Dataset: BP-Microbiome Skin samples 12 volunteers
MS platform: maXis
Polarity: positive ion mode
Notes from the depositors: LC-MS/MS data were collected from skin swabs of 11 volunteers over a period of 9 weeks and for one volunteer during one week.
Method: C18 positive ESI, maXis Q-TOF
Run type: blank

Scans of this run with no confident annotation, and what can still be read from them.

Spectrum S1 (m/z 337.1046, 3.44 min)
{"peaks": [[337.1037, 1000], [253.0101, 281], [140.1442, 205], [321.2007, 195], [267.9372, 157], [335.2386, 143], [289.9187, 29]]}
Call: Tentative composition C18H18NaO5+. This ion alone may not settle the call.

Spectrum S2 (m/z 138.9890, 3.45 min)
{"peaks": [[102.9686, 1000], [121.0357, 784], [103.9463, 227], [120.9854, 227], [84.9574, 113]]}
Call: Reads as inorganic or metal-containing ion. This scan alone may not settle the call. (p = 0.68)

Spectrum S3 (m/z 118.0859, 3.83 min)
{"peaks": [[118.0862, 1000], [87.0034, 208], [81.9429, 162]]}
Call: The ion is C5H12NO2+. This scan alone may not settle the call.

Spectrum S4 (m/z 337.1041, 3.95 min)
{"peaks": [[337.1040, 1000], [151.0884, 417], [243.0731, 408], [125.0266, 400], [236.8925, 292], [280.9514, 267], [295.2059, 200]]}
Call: Tentative composition C18H18NaO5+. This ion alone may not settle the call. Much of the strong signal is not assigned to this ion.

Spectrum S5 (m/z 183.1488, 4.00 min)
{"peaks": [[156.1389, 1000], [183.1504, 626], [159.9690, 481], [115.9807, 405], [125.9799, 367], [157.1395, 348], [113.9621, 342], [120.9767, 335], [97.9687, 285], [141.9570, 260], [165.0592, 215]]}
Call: The ion is C10H19N2O+. This scan alone may not settle the call. Much of the strong signal is not assigned to this ion.

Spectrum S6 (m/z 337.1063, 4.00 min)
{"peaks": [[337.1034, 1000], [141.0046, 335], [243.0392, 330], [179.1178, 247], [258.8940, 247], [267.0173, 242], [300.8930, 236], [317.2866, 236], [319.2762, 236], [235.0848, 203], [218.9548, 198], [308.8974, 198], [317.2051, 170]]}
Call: Tentative composition C18H18NaO5+. This ion alone may not settle the call. Much of the strong signal is not assigned to this ion.

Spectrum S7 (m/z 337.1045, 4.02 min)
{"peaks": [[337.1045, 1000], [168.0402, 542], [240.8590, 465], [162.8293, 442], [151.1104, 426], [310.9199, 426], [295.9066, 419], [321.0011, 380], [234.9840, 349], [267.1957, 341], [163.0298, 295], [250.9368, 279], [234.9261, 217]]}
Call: Tentative composition C18H18NaO5+. This ion alone may not settle the call. Much of the strong signal is not assigned to this ion.

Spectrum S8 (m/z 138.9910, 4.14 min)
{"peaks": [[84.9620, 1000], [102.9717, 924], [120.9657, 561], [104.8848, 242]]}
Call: Reads as inorganic or metal-containing ion. (p = 0.80)

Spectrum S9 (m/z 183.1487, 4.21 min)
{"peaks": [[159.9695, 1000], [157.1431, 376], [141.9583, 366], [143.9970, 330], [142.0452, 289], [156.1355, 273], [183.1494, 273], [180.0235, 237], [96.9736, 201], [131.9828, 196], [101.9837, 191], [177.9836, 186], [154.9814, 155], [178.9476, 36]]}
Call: The ion is C10H19N2O+. This scan alone may not settle the call. Much of the strong signal is not assigned to this ion.

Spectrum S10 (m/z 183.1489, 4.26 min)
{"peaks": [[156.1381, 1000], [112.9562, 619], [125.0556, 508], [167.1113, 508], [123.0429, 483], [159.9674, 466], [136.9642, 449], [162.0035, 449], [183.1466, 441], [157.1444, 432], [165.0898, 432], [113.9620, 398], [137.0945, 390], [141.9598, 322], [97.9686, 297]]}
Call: The ion is C10H19N2O+. This scan alone may not settle the call. Much of the strong signal is not assigned to this ion.

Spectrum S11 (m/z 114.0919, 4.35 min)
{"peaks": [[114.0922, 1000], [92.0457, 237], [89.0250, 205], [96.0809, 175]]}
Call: Tentative composition C6H12NO+.

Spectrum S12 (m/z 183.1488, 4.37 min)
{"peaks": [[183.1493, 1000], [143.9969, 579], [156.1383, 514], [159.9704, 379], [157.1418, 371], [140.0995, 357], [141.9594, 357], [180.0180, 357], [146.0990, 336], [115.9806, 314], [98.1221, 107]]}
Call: The ion is C10H19N2O+. This scan alone may not settle the call. Much of the strong signal is not assigned to this ion.

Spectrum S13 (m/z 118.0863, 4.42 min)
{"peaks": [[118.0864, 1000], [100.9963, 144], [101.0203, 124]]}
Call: Tentative composition C5H12NO2+. This scan alone may not settle the call.

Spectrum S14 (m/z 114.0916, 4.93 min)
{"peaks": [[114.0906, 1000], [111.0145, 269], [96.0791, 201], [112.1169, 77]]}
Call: The ion is C6H12NO+. This scan alone may not settle the call.

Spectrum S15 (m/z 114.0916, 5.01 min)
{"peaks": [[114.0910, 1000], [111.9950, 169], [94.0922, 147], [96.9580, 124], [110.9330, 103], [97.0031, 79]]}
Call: Tentative composition C6H12NO+.
